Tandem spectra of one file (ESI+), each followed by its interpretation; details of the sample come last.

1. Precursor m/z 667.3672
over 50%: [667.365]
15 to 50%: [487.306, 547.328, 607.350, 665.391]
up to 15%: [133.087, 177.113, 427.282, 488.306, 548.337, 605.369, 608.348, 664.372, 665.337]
Losses from the precursor: C2H4O2 to 607.350, C6H12O6 to 487.306. By mass alone: 133.087 C6H13O3+. Eluted at 6.6 min.

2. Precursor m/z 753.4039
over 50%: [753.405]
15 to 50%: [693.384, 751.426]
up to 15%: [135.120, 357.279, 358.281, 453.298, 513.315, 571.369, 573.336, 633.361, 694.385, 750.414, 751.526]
Losses from the precursor: C2H4O2 to 693.384. Eluted at 6.7 min.

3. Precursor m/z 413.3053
over 50%: [121.066 [C8H9O+]]
15 to 50%: [147.080 [C10H11O+], 395.294, 413.307 [C27H41O3+ (precursor)]]
up to 15%: [95.086 [C7H11+], 122.066, 135.083, 135.119, 161.097 [C11H13O+], 173.096, 243.210, 367.304, 377.282, 396.301]
Ion formula C27H41O3+; adduct and structure open. A better scan would help confirm this. Eluted at 6.6 min.

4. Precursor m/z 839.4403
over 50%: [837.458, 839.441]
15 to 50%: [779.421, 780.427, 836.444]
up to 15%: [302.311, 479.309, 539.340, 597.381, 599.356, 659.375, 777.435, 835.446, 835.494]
Tentative composition C41H68NaO16+. Eluted at 6.7 min.

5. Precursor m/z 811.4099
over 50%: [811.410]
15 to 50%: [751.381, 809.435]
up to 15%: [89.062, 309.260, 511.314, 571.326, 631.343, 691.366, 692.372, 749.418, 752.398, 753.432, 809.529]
Tentative composition C39H64NaO16+. A better scan would help confirm this. Eluted at 6.6 min.

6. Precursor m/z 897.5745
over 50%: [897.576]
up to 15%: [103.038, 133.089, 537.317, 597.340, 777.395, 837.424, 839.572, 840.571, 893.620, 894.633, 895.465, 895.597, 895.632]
No annotation. Eluted at 6.8 min.

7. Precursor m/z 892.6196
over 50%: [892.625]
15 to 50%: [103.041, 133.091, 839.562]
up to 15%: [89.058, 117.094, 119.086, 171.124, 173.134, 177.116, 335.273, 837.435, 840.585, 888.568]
By mass alone: 173.134 C13H17+, 119.086 C9H11+. Eluted at 6.8 min.

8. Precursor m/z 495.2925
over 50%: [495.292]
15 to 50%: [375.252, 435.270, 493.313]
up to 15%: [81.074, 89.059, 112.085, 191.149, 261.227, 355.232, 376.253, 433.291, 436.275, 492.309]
Unassigned. Eluted at 6.7 min.

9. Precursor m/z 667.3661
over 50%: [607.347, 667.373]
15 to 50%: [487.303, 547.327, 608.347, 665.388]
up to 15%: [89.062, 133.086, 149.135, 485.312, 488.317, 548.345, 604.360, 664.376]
Losses from the precursor: C2H4O2 to 607.347, C6H12O6 to 487.303. Eluted at 6.6 min.

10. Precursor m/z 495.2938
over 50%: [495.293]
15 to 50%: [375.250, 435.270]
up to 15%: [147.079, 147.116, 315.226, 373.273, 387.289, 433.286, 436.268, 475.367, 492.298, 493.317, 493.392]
Tentative composition C25H44NaO8+. A better scan would help confirm this. Eluted at 6.6 min.

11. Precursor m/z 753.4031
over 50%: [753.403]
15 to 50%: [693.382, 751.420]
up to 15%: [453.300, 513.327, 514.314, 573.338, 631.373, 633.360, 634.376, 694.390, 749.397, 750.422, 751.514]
Losses from the precursor: C2H4O2 to 693.382. Eluted at 6.7 min.

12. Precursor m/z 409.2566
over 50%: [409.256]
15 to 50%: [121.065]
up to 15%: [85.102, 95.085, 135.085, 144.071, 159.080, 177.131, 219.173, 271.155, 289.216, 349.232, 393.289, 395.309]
Tentative composition C21H38NaO6+. A better scan would help confirm this. Eluted at 6.6 min.

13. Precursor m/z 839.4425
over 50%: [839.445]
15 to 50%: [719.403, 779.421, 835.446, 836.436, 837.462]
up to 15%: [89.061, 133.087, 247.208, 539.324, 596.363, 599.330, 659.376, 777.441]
Tentative composition C41H68NaO16+. A better scan would help confirm this. Eluted at 6.7 min.

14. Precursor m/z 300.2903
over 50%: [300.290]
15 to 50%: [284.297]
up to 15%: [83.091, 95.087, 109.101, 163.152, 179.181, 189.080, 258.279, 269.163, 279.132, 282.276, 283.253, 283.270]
Ion formula C18H38NO2+; adduct and structure open. Eluted at 6.7 min.

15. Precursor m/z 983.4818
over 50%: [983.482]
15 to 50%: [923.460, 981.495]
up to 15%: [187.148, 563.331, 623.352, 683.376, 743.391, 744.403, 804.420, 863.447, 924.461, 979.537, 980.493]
Ion formula C47H76NaO20+; adduct and structure open. A better scan would help confirm this. Eluted at 6.6 min.

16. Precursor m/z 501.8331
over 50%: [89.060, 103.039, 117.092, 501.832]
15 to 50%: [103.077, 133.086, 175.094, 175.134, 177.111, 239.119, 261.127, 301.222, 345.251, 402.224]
By mass alone: 117.092 C6H13O2+, 103.039 C4H7O3+, 89.060 C4H9O2+. Eluted at 6.8 min.

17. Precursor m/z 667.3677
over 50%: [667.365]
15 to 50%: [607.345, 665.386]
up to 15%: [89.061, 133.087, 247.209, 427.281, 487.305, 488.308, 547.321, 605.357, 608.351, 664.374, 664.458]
Losses from the precursor: C6H12O6 to 487.305. By mass alone: 133.087 C6H13O3+, 89.061 C4H9O2+. Eluted at 6.7 min.

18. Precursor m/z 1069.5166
over 50%: [1069.521 [C51H82NaO22+ (precursor)]]
15 to 50%: [1067.533]
up to 15%: [709.394 [C39H58NaO10+], 769.417 [C41H62NaO12+], 829.430, 889.456 [C45H70NaO16+], 890.454, 949.465, 950.468, 1005.509 [C50H78NaO19+], 1009.507, 1010.516, 1065.539, 1066.551]
Tentative composition C51H82NaO22+. A better scan would help confirm this. Eluted at 6.7 min.

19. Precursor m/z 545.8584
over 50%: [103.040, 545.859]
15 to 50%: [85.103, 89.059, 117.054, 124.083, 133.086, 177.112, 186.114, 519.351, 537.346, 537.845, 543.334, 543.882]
By mass alone: 103.040 C4H7O3+. Eluted at 6.7 min.

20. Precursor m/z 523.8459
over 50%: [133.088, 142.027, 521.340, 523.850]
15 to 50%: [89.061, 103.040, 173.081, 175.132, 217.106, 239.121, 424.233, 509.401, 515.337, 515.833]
By mass alone: 103.040 C4H7O3+, 89.061 C4H9O2+. Eluted at 6.8 min.

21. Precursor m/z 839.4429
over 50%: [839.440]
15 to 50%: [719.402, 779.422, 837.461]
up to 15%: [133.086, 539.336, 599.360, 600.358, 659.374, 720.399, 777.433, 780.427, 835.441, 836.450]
Tentative composition C41H68NaO16+. A better scan would help confirm this. Eluted at 6.7 min.

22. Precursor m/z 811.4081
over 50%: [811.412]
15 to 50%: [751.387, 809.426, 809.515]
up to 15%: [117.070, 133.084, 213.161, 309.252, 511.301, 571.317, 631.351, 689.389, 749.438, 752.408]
Tentative composition C39H64NaO16+. A better scan would help confirm this. Eluted at 6.7 min.

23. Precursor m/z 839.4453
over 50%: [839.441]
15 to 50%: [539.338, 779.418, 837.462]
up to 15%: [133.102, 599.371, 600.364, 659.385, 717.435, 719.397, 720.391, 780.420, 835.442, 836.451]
Tentative composition C41H68NaO16+. A better scan would help confirm this. Eluted at 6.7 min.

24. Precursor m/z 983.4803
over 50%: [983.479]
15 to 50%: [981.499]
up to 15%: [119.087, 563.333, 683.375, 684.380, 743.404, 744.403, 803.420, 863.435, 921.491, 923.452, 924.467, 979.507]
Losses from the precursor: C6H12O6 to 803.420. Eluted at 6.6 min.

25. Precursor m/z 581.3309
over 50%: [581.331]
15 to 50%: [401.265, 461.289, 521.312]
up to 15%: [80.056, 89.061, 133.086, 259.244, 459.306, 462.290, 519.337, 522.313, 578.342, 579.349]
Tentative composition C29H50NaO10+. A better scan would help confirm this. Eluted at 6.7 min.

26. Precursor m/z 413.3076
over 50%: [121.066 [C8H9O+], 135.116, 269.191 [C19H25O+], 367.300 [C26H39O+]]
15 to 50%: [135.079, 173.098 [C12H13O+], 270.195, 368.297, 413.305 [C27H41O3+ (precursor)]]
up to 15%: [96.092, 201.127, 233.226, 359.295 [C24H39O2+], 395.294]
Tentative composition C27H41O3+. A better scan would help confirm this. Eluted at 6.6 min.

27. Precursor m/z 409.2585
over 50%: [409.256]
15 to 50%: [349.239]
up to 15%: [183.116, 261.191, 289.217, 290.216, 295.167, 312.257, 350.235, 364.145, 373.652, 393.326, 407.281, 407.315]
Losses from the precursor: C2H4O2 to 349.239. Eluted at 6.7 min.

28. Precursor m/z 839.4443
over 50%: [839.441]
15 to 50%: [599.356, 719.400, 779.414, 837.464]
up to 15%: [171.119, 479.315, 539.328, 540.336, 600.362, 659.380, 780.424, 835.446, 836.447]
Tentative composition C41H68NaO16+. A better scan would help confirm this. Eluted at 6.8 min.

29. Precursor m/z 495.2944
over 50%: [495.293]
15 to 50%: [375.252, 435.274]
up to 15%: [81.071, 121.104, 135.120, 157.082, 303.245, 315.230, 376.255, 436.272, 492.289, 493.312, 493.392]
Tentative composition C25H44NaO8+. Eluted at 6.7 min.

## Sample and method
Source: Homo sapiens
Acquired on: maXis impact HD
Preparation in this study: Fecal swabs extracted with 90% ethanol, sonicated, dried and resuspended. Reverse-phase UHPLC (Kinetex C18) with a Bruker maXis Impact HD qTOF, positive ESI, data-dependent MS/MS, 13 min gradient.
Material: stool (fecal swab)
Extract: 90% ethanol-water
Method: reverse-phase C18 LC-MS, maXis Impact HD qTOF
Project: American Gut Phase 1 - Metabolomics
Tags: human, stool, fecal, metabolome
